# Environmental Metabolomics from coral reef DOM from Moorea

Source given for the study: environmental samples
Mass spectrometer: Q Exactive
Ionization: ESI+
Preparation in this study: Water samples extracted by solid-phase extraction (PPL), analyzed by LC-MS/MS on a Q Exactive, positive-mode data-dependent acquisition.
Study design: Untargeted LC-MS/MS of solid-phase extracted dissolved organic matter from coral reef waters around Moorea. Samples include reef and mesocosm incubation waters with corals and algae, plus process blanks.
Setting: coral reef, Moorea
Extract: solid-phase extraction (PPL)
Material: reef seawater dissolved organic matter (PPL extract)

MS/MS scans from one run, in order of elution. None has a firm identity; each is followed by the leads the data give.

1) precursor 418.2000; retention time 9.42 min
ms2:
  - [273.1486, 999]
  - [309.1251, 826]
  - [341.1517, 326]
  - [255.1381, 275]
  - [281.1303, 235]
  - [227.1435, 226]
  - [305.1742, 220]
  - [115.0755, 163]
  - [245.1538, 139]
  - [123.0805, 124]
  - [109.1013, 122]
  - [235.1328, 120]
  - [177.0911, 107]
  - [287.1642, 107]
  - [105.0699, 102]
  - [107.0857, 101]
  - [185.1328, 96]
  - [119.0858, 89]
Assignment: Ion formula probably C21H33KNO5+. Another ion of the same compound would help confirm this.

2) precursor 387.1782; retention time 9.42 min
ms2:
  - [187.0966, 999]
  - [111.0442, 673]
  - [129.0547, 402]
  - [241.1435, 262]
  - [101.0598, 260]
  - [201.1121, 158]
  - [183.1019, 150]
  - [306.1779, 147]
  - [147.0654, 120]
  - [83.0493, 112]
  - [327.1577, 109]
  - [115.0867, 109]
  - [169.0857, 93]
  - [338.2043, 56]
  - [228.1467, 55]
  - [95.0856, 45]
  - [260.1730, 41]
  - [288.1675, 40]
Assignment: Precursor loses C2H4O2 to 327.1577. Low-mass fragments fit 129.0547 C6H9O3+, 111.0442 C6H7O2+, 101.0598 C5H9O2+. Candidate ion formulas, none certain: C18H23N6O4+ (score 0.15, explains 87%). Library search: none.

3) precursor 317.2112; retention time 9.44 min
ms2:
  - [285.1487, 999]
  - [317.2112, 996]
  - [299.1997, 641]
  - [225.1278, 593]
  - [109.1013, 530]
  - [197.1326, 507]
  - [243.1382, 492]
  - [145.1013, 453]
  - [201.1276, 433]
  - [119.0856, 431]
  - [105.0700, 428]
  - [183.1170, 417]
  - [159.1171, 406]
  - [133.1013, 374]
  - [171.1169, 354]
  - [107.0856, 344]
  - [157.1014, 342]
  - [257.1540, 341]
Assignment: Precursor loses H2O to 299.1997. Composition C20H29O3+; not identified further.

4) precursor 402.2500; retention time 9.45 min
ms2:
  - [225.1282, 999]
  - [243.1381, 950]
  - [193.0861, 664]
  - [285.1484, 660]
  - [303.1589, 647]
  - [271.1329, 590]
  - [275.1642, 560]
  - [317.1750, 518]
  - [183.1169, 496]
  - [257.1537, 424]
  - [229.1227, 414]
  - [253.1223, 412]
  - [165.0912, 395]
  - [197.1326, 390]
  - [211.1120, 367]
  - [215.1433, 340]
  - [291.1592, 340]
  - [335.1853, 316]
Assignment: Likely formula C20H32O7 ([M+NH4]+, ion C20H36NO7+).

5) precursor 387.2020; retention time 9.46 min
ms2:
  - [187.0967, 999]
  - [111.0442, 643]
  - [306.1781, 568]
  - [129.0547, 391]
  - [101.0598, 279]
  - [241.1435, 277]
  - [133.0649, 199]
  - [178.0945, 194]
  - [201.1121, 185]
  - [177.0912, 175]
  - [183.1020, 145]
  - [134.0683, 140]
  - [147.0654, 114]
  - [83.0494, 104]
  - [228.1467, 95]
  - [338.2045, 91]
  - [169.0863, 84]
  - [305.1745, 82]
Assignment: Precursor loses C6H10O4 to 241.1435. Likely formula C19H30O8 ([M+H]+, ion C19H31O8+).

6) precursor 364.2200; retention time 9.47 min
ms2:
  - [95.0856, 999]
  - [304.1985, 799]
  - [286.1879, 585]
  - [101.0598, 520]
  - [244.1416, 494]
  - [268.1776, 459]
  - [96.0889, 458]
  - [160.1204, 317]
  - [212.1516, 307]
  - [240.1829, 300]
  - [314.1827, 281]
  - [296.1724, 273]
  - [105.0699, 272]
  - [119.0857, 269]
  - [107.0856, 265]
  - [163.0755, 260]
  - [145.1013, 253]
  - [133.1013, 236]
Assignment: Precursor loses C2H4O2 to 304.1985. Ion formula probably C21H31O5+. What was isolated is the M+1 isotope of that ion.

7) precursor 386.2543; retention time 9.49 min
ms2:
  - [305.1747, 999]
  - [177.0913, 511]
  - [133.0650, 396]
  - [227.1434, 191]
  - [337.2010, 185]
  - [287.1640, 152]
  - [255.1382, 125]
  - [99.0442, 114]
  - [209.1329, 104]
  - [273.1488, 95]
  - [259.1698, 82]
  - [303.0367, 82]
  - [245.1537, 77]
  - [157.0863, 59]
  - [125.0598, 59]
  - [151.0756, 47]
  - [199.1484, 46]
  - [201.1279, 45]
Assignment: Likely formula C20H32O6 ([M+NH4]+, ion C20H36NO6+).

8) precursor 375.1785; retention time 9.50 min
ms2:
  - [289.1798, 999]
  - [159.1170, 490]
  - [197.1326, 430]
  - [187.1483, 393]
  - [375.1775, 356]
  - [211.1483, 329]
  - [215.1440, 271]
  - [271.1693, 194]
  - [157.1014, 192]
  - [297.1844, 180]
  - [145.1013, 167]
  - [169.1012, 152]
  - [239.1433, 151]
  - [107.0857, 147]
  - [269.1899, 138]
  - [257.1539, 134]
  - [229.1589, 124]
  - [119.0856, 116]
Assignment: Ion formula probably C19H28NaO6+.

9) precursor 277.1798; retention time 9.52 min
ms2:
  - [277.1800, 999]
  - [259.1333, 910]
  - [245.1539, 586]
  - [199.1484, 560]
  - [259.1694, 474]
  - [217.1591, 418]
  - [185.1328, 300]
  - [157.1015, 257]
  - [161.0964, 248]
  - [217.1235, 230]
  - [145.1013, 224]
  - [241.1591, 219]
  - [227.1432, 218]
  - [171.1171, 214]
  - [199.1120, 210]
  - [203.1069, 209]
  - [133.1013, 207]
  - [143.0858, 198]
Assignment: Precursor loses H2O to 259.1694, CH4O to 245.1539, 2 H2O to 241.1591, C2H4O2 to 217.1591. Composition C17H25O3+; not identified further.

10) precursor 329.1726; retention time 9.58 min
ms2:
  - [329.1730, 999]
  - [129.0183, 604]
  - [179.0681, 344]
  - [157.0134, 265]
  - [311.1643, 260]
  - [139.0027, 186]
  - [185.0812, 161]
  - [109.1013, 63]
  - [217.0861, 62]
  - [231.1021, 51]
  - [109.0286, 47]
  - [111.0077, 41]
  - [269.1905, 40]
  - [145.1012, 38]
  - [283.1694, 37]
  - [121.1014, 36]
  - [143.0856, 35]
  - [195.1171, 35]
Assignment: Likely formula C18H26O4 ([M+Na]+, ion C18H26NaO4+).

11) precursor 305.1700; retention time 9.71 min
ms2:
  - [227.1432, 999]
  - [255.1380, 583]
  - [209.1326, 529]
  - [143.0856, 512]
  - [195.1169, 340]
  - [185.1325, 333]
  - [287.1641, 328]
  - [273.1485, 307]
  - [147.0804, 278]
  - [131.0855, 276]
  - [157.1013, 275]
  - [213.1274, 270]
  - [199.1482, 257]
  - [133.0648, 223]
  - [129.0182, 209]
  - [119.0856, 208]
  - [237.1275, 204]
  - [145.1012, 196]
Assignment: Low-mass fragments fit 157.1013 C12H13+, 143.0856 C11H11+, 119.0856 C9H11+. Formula: undetermined. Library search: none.

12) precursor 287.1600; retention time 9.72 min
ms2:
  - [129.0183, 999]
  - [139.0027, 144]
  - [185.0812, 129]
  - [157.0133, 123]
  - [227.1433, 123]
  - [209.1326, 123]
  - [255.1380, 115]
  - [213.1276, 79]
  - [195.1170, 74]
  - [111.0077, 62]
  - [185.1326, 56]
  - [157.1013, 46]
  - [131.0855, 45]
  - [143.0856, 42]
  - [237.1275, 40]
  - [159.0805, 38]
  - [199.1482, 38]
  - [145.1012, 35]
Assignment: Low-mass fragments fit 157.0133 C6H5O5+, 129.0183 C5H5O4+, 111.0077 C5H3O3+. Formula: undetermined. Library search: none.

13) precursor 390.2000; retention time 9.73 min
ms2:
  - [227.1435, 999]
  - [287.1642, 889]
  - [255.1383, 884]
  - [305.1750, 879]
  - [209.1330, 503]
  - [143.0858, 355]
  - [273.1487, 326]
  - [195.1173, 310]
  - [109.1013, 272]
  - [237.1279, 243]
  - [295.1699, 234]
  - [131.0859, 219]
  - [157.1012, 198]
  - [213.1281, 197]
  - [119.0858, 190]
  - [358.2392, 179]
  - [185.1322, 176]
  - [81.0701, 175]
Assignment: Low-mass fragments fit 157.1012 C12H13+, 143.0858 C11H11+, 109.1013 C8H13+. Formula: undetermined. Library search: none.

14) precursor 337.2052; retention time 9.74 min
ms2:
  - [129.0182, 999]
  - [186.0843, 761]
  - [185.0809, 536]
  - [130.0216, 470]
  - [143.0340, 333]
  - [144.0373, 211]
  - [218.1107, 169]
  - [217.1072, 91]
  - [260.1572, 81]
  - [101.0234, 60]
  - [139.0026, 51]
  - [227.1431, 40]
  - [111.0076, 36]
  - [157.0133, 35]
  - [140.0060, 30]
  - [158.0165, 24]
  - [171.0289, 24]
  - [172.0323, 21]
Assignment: Ion formula probably C15H30NO7+. What was isolated is the M+1 isotope of that ion.

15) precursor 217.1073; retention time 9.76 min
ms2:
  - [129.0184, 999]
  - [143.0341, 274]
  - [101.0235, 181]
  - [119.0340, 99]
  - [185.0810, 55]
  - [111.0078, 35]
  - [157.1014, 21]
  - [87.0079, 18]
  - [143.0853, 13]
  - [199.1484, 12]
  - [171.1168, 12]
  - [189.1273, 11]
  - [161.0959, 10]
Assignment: Likely formula C10H16O5 ([M+H]+, ion C10H17O5+). Likely class: Keto acids and derivatives.
